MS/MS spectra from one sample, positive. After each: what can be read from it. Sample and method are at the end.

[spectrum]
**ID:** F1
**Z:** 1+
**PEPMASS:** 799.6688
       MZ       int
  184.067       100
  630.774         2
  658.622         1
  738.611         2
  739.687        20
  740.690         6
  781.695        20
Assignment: Best ion formula, uncertain: C46H92N2O6P+. This scan alone may not settle the call. It comes off at 23.1 min.

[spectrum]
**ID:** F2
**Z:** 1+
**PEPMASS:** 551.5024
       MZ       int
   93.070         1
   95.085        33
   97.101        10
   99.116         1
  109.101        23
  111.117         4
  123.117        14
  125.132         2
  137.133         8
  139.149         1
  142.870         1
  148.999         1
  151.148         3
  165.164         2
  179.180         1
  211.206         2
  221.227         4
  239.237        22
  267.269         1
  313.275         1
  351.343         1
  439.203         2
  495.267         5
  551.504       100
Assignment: The ion is C35H67O4+. It comes off at 23.3 min.
Assigned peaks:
- m/z 95.085 C7H11+
- m/z 97.101 C7H13+
- m/z 109.101 C8H13+
- m/z 111.117 C8H15+
- m/z 123.117 C9H15+
- m/z 125.132 C9H17+
- m/z 137.133 C10H17+
- m/z 151.148 C11H19+
- m/z 165.164 C12H21+
- m/z 211.206 C14H27O+
- m/z 221.227 C16H29+
- m/z 239.237 C16H31O+
- m/z 551.504 C35H67O4+ precursor

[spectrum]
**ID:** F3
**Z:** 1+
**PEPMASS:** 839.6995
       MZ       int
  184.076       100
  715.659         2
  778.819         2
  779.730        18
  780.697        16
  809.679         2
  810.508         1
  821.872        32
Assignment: Likely formula C49H95N2O6P ([M+H]+, ion C49H96N2O6P+). This scan alone may not settle the call. It comes off at 23.4 min.
Assigned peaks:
- m/z 184.076 C12H10NO+
- m/z 780.697 C48H95NO4P+ (CHNO2 lost)

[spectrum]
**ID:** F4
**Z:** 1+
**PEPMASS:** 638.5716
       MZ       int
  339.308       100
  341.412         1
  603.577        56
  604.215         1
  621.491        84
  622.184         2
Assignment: The ion is C39H76NO5+. This scan alone may not settle the call. Some main peaks are unassigned, so the spectrum may be mixed. It comes off at 23.4 min.

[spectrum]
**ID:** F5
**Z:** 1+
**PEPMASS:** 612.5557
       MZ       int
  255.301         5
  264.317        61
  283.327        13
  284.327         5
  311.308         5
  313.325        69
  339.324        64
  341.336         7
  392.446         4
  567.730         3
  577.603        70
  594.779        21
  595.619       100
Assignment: Best ion formula, uncertain: C37H74NO5+. It comes off at 23.5 min.

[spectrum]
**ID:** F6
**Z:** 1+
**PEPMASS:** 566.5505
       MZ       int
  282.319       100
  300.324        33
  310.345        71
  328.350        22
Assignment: Best ion formula, uncertain: C36H72NO3+. This scan alone may not settle the call. Some main peaks are unassigned, so the spectrum may be mixed. It comes off at 23.6 min.

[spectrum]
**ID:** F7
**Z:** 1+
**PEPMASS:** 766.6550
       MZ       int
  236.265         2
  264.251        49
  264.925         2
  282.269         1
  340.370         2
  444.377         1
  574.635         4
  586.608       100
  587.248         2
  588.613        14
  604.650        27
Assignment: The ion is C46H88NO7+. This scan alone may not settle the call. It comes off at 23.6 min.

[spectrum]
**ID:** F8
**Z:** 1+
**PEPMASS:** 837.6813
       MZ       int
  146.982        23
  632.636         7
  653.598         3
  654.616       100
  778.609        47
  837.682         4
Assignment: Likely the lipid SM 42:1;O2 (C47H95N2O6P, [M+Na]+). It comes off at 23.6 min.
Assigned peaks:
- m/z 146.982 C2H5NaO4P+
- m/z 632.636 C42H82NO2+
- m/z 778.609 C44H86NNaO6P+ (C3H9N lost)
- m/z 837.682 C47H95N2NaO6P+ precursor

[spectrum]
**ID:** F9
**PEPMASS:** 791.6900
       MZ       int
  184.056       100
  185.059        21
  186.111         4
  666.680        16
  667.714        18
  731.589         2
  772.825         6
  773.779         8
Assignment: Best ion formula, uncertain: C45H94N2O6P+. What was isolated is the M+2 isotope of that ion. It comes off at 23.7 min.

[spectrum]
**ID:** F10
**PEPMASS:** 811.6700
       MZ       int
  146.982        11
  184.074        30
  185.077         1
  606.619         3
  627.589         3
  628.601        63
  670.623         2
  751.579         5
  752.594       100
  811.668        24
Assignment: Likely the lipid SM 40:0;O2 (C45H93N2O6P, [M+Na]+). It comes off at 23.7 min.
Assigned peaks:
- m/z 146.982 C2H5NaO4P+
- m/z 752.594 C42H84NNaO6P+ (C3H9N lost)
- m/z 811.668 C45H93N2NaO6P+ precursor

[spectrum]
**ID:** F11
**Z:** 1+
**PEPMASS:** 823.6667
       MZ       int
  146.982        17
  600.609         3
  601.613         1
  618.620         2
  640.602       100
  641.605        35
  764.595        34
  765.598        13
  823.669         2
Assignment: Likely formula C46H93N2O6P ([M+Na]+, ion C46H93N2NaO6P+). It comes off at 23.8 min.
Assigned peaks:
- m/z 146.982 C2H5NaO4P+
- m/z 764.595 C43H84NNaO6P+ (C3H9N lost)
- m/z 823.669 C46H93N2NaO6P+ precursor

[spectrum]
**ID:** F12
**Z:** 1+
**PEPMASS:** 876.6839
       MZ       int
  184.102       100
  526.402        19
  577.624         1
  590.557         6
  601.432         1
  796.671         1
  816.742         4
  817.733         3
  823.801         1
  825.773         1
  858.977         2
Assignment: Likely the lipid PC O-44:6 (C52H94NO7P, [M+H]+). This scan alone may not settle the call. It comes off at 23.8 min.
Assigned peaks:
- m/z 526.402 C30H57NO4P+

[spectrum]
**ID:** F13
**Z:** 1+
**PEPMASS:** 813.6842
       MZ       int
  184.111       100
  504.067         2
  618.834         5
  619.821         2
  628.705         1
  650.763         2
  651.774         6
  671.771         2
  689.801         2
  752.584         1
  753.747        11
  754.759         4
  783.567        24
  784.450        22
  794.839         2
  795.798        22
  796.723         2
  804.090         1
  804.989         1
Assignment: Best ion formula, uncertain: C47H94N2O6P+. It comes off at 23.9 min.
Assigned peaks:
- m/z 184.111 C13H14N+

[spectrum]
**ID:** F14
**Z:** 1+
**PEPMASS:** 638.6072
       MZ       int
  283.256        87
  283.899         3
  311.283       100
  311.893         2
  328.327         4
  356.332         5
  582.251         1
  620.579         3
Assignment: Best ion formula, uncertain: C40H80NO4+. It comes off at 23.9 min.

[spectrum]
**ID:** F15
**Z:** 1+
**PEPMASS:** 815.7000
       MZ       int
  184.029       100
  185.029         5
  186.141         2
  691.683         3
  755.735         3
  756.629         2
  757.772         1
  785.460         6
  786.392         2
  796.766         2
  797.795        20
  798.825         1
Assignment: Likely the lipid SM 42:1;O2 (C47H95N2O6P, [M+H]+). It comes off at 23.9 min.
Assigned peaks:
- m/z 184.029 C8H9O3P+•

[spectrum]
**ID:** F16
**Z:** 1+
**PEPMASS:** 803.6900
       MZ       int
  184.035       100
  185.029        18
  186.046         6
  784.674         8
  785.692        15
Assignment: Best ion formula, uncertain: C46H94N2O6P+. What was isolated is the M+2 isotope of that ion. It comes off at 24.0 min.

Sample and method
Organism: Homo sapiens
MS platform: LTQ Velos ETD
Material: blood plasma
Method: LC-MS/MS lipidomics positive mode
Clinical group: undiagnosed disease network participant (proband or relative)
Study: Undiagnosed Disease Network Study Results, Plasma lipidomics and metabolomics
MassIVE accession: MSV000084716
